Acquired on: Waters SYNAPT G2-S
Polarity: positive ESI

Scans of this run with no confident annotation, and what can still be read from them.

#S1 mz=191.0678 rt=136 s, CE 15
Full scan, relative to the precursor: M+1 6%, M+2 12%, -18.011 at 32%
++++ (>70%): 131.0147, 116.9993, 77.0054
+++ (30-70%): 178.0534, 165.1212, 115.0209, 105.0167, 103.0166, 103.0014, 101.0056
No confident formula. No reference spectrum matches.

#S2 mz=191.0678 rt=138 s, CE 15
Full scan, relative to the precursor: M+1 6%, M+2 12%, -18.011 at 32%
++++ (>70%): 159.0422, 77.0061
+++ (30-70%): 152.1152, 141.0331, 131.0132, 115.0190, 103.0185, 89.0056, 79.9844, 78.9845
Neutral losses: CH4O to 159.0422. No confident formula. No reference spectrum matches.

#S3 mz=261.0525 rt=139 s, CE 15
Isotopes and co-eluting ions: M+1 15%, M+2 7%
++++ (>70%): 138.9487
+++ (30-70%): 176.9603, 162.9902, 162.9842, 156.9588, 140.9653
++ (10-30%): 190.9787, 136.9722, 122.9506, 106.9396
No confident formula. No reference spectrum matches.

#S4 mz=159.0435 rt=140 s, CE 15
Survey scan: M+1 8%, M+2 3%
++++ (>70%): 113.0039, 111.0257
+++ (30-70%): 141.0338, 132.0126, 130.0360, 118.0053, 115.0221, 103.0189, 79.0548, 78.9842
Neutral losses: H2O to 141.0338. No confident formula. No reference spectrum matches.

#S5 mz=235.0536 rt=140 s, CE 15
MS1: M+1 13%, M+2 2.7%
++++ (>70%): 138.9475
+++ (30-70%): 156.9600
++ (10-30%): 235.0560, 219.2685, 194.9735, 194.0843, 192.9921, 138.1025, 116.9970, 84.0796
No confident formula. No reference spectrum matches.

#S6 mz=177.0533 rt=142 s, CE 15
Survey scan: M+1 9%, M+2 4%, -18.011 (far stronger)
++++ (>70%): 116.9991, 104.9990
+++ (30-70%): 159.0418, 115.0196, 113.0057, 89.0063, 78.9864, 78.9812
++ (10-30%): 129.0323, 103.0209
Neutral losses: H2O to 159.0418. No confident formula. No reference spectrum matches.

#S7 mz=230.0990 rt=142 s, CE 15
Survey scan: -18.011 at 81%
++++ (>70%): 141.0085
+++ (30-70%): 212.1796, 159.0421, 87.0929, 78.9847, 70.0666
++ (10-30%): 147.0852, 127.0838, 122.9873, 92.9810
No confident formula. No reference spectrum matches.

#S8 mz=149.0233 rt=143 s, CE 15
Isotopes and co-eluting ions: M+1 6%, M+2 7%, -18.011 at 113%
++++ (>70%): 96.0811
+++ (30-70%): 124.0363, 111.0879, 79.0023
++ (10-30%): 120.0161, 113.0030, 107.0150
Neutral losses: 2 H2O to 113.0030. No confident formula. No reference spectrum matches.

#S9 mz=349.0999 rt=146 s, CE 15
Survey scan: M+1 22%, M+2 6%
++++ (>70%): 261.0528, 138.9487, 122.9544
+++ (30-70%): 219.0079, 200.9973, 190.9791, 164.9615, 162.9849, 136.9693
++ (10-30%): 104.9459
No confident formula. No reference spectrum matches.

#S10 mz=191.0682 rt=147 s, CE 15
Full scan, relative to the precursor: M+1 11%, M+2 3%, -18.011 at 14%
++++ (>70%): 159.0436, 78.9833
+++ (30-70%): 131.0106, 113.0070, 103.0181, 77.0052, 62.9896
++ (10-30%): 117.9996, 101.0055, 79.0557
No confident formula. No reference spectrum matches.

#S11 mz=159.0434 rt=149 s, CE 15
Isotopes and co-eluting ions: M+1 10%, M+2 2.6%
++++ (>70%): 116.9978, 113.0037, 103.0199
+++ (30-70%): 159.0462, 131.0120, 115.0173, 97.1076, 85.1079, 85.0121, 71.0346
Neutral losses: C2H4 to 131.0120. No confident formula. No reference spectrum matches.

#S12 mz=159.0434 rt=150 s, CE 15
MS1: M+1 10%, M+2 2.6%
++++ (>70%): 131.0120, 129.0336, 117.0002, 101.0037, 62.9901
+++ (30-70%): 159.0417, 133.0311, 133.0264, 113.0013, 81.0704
Neutral losses: C2H4 to 131.0120, CH2O to 129.0336, C2H6O to 113.0013. No confident formula. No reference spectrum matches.

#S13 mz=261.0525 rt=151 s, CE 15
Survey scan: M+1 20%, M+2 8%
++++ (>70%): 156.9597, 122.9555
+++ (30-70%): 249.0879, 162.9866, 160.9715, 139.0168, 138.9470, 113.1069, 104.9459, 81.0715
No confident formula. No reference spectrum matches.

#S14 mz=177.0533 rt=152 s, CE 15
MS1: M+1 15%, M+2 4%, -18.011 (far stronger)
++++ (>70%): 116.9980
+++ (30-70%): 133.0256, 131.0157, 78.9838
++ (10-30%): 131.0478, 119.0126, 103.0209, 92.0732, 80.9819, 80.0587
Neutral losses: CH2O2 to 131.0478. No confident formula. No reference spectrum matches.

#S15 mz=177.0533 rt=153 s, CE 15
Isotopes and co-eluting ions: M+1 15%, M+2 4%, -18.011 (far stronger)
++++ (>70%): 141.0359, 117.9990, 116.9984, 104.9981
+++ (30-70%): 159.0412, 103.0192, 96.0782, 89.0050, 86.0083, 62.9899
Neutral losses: H2O to 159.0412. No confident formula. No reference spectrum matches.

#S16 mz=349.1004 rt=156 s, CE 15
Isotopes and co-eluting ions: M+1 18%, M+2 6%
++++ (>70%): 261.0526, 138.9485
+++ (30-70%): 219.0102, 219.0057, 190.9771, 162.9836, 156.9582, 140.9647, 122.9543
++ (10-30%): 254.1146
No confident formula. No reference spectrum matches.

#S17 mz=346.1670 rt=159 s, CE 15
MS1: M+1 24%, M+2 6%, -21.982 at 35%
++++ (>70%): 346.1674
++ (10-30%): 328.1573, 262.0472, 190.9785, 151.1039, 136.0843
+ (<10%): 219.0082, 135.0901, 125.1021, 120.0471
Neutral losses: H2O to 328.1573. No confident formula. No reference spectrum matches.

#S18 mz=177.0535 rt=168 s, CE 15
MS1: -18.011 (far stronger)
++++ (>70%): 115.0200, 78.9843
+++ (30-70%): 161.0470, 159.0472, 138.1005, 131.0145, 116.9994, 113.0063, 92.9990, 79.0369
No confident formula. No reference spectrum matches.

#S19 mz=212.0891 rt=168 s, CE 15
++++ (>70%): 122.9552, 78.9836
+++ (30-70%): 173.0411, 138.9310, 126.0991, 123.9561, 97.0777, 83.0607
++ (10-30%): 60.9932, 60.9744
No confident formula. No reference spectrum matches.

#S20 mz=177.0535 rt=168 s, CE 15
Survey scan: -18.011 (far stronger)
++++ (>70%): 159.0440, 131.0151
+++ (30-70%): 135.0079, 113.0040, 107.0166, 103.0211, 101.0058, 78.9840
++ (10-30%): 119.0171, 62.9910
Neutral losses: H2O to 159.0440. No confident formula. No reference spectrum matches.

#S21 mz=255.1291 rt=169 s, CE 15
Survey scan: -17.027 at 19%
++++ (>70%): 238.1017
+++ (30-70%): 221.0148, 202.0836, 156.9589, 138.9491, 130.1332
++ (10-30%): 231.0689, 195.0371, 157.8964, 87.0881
Neutral losses: NH3 to 238.1017. No confident formula. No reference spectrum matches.

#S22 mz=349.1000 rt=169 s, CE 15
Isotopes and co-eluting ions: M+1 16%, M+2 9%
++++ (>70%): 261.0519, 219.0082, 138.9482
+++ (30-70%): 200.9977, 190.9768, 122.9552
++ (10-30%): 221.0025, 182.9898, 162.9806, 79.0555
No confident formula. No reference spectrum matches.

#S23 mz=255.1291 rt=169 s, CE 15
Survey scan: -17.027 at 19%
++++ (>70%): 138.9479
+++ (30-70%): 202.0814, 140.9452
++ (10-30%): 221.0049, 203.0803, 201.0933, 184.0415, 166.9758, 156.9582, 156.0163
No confident formula. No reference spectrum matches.

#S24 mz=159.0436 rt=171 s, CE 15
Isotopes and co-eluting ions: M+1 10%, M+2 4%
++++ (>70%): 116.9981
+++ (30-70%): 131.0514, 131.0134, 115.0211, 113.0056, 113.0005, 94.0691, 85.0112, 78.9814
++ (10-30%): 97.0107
Neutral losses: C2H4 to 131.0134, C2H6O to 113.0005. No confident formula. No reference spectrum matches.

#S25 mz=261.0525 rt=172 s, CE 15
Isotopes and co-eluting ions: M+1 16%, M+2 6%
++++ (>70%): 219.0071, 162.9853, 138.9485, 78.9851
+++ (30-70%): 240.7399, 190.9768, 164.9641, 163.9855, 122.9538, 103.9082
Neutral losses: C3H6 to 219.0071. No confident formula. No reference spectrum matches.

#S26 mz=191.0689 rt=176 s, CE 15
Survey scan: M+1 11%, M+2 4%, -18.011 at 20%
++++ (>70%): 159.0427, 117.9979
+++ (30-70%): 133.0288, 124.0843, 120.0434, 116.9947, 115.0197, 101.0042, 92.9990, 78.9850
Neutral losses: CH4O to 159.0427. No confident formula. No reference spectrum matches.

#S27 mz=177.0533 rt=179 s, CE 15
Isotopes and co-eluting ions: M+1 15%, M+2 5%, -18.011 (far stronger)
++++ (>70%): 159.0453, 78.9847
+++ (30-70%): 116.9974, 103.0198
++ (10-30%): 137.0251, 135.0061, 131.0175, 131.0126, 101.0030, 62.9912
Neutral losses: C3H6 to 135.0061, C2H6O to 131.0126. No confident formula. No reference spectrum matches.

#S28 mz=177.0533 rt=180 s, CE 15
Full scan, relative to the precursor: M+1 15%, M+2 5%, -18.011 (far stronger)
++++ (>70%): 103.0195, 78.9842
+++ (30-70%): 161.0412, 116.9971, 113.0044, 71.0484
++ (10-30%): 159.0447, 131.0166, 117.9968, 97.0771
No confident formula. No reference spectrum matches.

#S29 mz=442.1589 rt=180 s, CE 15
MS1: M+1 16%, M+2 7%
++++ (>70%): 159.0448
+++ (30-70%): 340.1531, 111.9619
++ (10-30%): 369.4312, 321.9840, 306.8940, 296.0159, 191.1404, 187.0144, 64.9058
Tentative formulas, best first: C21H29KN3O3S+ (50% of fragment height). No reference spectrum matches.

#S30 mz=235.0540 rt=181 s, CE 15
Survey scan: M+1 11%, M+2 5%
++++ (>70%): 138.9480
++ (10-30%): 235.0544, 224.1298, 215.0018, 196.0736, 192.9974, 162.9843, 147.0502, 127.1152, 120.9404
No confident formula. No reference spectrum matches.

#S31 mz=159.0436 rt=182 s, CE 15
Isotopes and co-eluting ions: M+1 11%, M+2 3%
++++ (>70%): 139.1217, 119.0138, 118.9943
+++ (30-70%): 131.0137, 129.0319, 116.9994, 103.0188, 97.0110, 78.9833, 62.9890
Neutral losses: CH2O to 129.0319. No confident formula. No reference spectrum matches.

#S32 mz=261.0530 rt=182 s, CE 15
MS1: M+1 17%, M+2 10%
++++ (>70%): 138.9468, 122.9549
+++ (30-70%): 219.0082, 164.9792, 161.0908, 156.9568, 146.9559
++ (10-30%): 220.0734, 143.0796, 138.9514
No confident formula. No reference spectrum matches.

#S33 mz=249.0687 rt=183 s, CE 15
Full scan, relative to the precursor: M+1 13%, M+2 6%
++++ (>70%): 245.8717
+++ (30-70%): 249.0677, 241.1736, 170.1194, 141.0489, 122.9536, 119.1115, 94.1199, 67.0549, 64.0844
No confident formula. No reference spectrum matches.

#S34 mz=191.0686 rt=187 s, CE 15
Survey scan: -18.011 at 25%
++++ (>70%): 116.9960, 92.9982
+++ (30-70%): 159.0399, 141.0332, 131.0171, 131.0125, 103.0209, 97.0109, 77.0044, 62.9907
No confident formula. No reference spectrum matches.
